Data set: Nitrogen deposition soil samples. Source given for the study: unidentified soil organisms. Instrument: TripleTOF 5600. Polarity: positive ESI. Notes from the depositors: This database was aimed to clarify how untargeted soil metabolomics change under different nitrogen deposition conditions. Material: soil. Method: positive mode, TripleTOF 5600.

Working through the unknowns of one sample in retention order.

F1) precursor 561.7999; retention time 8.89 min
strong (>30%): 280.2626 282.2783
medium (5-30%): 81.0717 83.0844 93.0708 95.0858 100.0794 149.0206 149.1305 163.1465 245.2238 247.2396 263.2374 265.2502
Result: Small ions: 95.0858 C7H11+, 93.0708 C7H9+, 83.0844 C6H11+. No formula scored well. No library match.

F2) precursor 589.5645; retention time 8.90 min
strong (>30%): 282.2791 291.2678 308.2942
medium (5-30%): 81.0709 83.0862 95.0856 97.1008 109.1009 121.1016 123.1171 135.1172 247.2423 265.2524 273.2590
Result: Ion formula probably C38H73N2O2+. (p = 0.71).
Peak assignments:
- m/z 308.2942 C20H38NO+
- m/z 291.2678 C20H35O+
- m/z 282.2791 C18H36NO+
- m/z 273.2590 C20H33+
- m/z 265.2524 C18H33O+
- m/z 247.2423 C18H31+
- m/z 135.1172 C10H15+
- m/z 123.1171 C9H15+
- m/z 121.1016 C9H13+
- m/z 109.1009 C8H13+
- m/z 97.1008 C7H13+
- m/z 95.0856 C7H11+
- m/z 83.0862 C6H11+
- m/z 81.0709 C6H9+

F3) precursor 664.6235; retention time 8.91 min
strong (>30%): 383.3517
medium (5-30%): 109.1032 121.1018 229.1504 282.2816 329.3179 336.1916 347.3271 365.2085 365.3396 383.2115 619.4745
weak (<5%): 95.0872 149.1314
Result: Candidate ion formulas, none certain: C42H82NO4+ (score 0.77, explains 72%). Assuming C42H82NO4+: fragments: 383.3517 C24H47O3+, 365.3396 C24H45O2+, 347.3271 C24H43O+, 329.3179 C24H41+, 282.2816 C18H36NO+, 149.1314 C11H17+, 121.1018 C9H13+, 95.0872 C7H11+. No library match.

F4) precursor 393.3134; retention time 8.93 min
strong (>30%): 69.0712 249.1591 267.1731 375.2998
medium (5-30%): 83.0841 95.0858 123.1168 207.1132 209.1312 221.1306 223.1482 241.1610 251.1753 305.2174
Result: Ion formula probably C28H41O+. A better scan would help confirm this.

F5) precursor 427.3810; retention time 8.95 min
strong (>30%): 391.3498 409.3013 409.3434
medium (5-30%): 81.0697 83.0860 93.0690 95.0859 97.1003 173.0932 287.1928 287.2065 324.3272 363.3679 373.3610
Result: Ion formula probably C26H51O4+. A better scan would help confirm this.

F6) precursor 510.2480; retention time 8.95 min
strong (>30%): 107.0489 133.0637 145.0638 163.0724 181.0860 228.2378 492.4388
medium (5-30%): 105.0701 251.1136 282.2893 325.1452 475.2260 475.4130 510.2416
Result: Ion formula probably C29H36NO7+. (p = 0.51).
Peak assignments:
- m/z 325.1452 C20H21O4+
- m/z 251.1136 C10H19O7+
- m/z 181.0860 C10H13O3+
- m/z 145.0638 C10H9O+
- m/z 133.0637 C9H9O+
- m/z 107.0489 C7H7O+
- m/z 105.0701 C8H9+

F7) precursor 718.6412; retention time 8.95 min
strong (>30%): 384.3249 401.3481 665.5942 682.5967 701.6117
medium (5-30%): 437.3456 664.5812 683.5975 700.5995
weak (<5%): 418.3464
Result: Ion formula probably C44H84N3O4+. (p = 0.83).
Chance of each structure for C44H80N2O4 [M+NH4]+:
- CCCCCCC(O)CCCCCCCCCCC(=O)NCc1cccc(CNC(=O)CCCCCCCCCCC(O)CCCCCC)c1 (0.30)
- CCCCCCC(O)CCCCCCCCCCC(=O)NCc1ccc(CNC(=O)CCCCCCCCCCC(O)CCCCCC)cc1 (0.08)
- not listed (0.62)
Peak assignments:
- m/z 701.6117 C44H81N2O4+
- m/z 665.5942 C44H77N2O2+
- m/z 418.3464 C25H44N3O2+

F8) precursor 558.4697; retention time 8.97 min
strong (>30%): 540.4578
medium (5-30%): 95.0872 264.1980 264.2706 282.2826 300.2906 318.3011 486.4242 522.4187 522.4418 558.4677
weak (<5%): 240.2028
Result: A weak lead: Cer 32:1;O5, C32H63NO6, [M+H]+. (p = 0.83).
Peak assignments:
- m/z 558.4677 precursor
- m/z 540.4578 C32H62NO5+
- m/z 318.3011 C18H40NO3+
- m/z 300.2906 C18H38NO2+
- m/z 264.2706 C18H34N+
- m/z 264.1980 C16H26NO2+
- m/z 95.0872 C7H11+

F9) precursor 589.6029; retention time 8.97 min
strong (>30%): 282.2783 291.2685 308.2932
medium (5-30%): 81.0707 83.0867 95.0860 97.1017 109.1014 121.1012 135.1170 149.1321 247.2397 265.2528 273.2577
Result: Small ions: 109.1014 C8H13+, 97.1017 C7H13+, 95.0860 C7H11+, 83.0867 C6H11+, 81.0707 C6H9+. Candidate ion formulas, none certain: C39H77N2O+ (score 0.28, explains 91%). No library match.

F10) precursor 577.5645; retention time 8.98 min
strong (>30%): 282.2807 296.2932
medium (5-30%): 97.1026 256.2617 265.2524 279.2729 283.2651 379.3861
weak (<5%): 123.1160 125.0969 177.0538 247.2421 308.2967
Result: Ion formula probably C37H73N2O2+. (p = 0.54).
Peak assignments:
- m/z 308.2967 C20H38NO+
- m/z 296.2932 C19H38NO+
- m/z 283.2651 C18H35O2+
- m/z 282.2807 C18H36NO+
- m/z 265.2524 C18H33O+
- m/z 256.2617 C16H34NO+
- m/z 247.2421 C18H31+
- m/z 125.0969 C8H13O+
- m/z 123.1160 C9H15+
- m/z 97.1026 C7H13+

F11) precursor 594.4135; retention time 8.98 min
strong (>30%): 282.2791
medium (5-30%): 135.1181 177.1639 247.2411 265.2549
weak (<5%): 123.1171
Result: Ion formula probably C30H61NO8P+. A better scan would help confirm this. (p = 0.62).
Chance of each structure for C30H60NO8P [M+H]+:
- CCCCCCCCCCCCCCCC(=O)NCCOP(=O)(O)OCC(O)COC(=O)CCCCCCCC (0.19)
- not listed (0.81)
Peak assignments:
- m/z 282.2791 C18H36NO+
- m/z 265.2549 C18H33O+
- m/z 247.2411 C18H31+
- m/z 177.1639 C13H21+
- m/z 135.1181 C10H15+
- m/z 123.1171 C9H15+

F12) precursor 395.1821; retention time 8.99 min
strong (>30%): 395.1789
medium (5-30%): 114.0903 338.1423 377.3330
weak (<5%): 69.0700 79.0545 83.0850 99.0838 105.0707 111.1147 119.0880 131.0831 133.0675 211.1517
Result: Ion formula C22H28NaO5+; adduct and structure open. Another ion of the same compound would help confirm this.

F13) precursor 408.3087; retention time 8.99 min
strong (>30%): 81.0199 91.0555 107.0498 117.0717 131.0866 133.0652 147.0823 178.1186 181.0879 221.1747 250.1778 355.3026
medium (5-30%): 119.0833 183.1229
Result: Ion formula probably C24H42NO4+. A better scan would help confirm this. (p = 0.77).
Peak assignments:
- m/z 250.1778 C15H24NO2+
- m/z 221.1747 C11H25O4+
- m/z 133.0652 C9H9O+
- m/z 131.0866 C10H11+
- m/z 107.0498 C7H7O+
- m/z 91.0555 C7H7+
- m/z 81.0199 CH5O4+

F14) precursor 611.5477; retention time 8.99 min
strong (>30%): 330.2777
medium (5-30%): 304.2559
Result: Ion formula probably C38H72N2NaO2+. Another ion of the same compound would help confirm this. (p = 0.69)

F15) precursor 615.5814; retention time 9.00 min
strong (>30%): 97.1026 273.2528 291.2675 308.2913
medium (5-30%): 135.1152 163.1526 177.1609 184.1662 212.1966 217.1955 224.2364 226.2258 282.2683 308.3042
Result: A weak lead: FA 20:2 amide, C20H37NO, [2M+H]+. Another ion of the same compound would help confirm this. (p = 0.78).
Peak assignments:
- m/z 291.2675 C20H35O+
- m/z 273.2528 C15H33N2O2+
- m/z 224.2364 C15H30N+
- m/z 217.1955 C16H25+
- m/z 177.1609 C8H21N2O2+
- m/z 135.1152 C10H15+
- m/z 97.1026 C7H13+

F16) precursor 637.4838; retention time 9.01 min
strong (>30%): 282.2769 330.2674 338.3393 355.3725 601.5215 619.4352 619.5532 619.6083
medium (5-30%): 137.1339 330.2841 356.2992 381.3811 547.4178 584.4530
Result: Small ions: 137.1339 C10H17+. No formula scored well. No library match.

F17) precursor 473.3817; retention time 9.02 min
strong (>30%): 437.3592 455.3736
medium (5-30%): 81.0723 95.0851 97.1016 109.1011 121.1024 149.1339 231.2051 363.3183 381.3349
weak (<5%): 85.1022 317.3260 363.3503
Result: Likely the lipid MG 24:1;O2 (C27H52O6, [M+H]+). (p = 0.72).
Peak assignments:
- m/z 455.3736 C27H51O5+
- m/z 437.3592 C27H49O4+
- m/z 381.3349 C24H45O3+
- m/z 149.1339 C11H17+
- m/z 121.1024 C9H13+
- m/z 109.1011 C8H13+
- m/z 97.1016 C7H13+
- m/z 95.0851 C7H11+
- m/z 85.1022 C6H13+

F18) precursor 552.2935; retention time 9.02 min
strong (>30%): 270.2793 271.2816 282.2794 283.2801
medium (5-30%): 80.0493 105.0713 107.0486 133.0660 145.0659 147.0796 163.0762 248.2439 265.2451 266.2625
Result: Ion formula probably C32H42NO7+. A better scan would help confirm this.

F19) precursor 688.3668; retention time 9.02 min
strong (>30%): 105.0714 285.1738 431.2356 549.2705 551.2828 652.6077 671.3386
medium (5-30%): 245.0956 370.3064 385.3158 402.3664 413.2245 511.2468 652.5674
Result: Mass differences fit NH3 to 671.3386. Candidate ion formulas, none certain: C30H59NO14P+ (score 0.11, explains 85%); C32H54N3O13+ (score 0.09, explains 85%); C35H55NNaO11+ (score 0.09, explains 82%). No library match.

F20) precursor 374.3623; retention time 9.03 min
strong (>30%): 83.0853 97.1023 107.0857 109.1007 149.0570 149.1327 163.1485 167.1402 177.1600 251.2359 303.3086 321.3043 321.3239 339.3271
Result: Ion formula probably C22H48NO3+. Another ion of the same compound would help confirm this. (p = 0.53).
Peak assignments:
- m/z 339.3271 C22H43O2+
- m/z 163.1485 C12H19+
- m/z 149.1327 C11H17+
- m/z 109.1007 C8H13+
- m/z 107.0857 C8H11+
- m/z 97.1023 C7H13+
- m/z 83.0853 C6H11+

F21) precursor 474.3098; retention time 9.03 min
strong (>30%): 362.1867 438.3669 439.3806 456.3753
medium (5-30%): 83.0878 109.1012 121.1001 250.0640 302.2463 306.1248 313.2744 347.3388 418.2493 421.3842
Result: Ion formula probably C28H45NO3P+. A better scan would help confirm this. Some main peaks are unassigned, so the spectrum may be mixed.

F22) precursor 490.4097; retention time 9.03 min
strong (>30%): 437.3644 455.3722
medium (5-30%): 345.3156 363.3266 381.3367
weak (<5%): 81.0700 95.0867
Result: A weak lead: MG 24:1;O2, C27H52O6, [M+NH4]+. (p = 0.54).
Peak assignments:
- m/z 455.3722 C27H51O5+
- m/z 437.3644 C27H49O4+
- m/z 381.3367 C24H45O3+
- m/z 363.3266 C24H43O2+
- m/z 345.3156 C24H41O+
- m/z 95.0867 C7H11+
- m/z 81.0700 C6H9+

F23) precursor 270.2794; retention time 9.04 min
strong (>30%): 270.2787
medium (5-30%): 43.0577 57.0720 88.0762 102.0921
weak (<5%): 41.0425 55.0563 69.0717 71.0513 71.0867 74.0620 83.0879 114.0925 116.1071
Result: [M+H]+ of C17H35NO; a weak lead is Heptadecanamide, CCCCCCCCCCCCCCCCC(N)=O or something close to it. (p = 0.56).
Chance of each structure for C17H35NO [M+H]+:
- Heptadecanamide, CCCCCCCCCCCCCCCCC(N)=O (0.56)
- not listed (0.44)
Peak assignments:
- m/z 270.2787 precursor
- m/z 116.1071 C6H14NO+
- m/z 114.0925 C6H12NO+
- m/z 102.0921 C5H12NO+
- m/z 88.0762 C4H10NO+
- m/z 71.0867 C5H11+

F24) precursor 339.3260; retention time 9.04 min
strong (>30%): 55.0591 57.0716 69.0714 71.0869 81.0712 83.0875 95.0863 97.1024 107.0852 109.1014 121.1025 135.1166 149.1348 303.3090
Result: Ion formula C22H43O2+; adduct and structure open. A better scan would help confirm this. (p = 0.97).
Peak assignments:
- m/z 135.1166 C10H15+
- m/z 121.1025 C9H13+
- m/z 109.1014 C8H13+
- m/z 107.0852 C8H11+
- m/z 97.1024 C7H13+
- m/z 95.0863 C7H11+
- m/z 81.0712 C6H9+
- m/z 71.0869 C5H11+
- m/z 69.0714 C5H9+

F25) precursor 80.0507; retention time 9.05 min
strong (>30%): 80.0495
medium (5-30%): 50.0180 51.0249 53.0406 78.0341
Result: Mass differences fit HCN to 53.0406. Small ions: 78.0341 C5H4N+. No formula scored well. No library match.

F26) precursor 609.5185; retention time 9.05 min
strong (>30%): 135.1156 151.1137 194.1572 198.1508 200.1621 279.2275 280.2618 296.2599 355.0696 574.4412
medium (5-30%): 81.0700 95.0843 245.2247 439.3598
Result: No formula scored well. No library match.

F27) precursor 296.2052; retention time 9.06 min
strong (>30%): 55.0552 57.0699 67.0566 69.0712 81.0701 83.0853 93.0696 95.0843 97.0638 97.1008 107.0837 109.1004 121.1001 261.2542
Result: Small ions: 97.1008 C7H13+, 83.0853 C6H11+, 81.0701 C6H9+, 69.0712 C5H9+, 57.0699 C4H9+, 55.0552 C4H7+. Candidate ion formulas, none certain: C13H30NO6+ (score 0.47, explains 82%); C17H30NOS+ (score 0.09, explains 82%). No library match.

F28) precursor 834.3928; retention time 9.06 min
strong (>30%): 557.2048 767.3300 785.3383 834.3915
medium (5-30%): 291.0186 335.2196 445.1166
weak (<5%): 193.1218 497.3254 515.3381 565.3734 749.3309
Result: Ion formula probably C41H66Cl2NO12+. (p = 0.57).
Chance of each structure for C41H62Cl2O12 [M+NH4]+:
- COC1CC(CC2OC(C(C)C(=O)O)C(C)CC2C)OC2(OC(C)(C3CCC(C)(C(O)C(OC)C(C)OC(=O)c4c(C)c(Cl)cc(Cl)c4O)O3)CC2C)C1C (0.20)
- not listed (0.80)
Peak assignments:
- m/z 834.3915 precursor
- m/z 785.3383 C40H59Cl2O11+
- m/z 767.3300 C40H57Cl2O10+
- m/z 557.2048 C28H39Cl2O7+
- m/z 335.2196 C20H31O4+
- m/z 193.1218 C12H17O2+

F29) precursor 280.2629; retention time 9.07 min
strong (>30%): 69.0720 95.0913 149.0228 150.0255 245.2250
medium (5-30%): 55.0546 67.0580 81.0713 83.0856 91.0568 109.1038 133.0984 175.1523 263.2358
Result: Mass differences fit NH3 to 263.2358, H2O + NH3 to 245.2250. Small ions: 83.0856 C6H11+, 81.0713 C6H9+, 55.0546 C4H7+. No formula scored well. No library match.
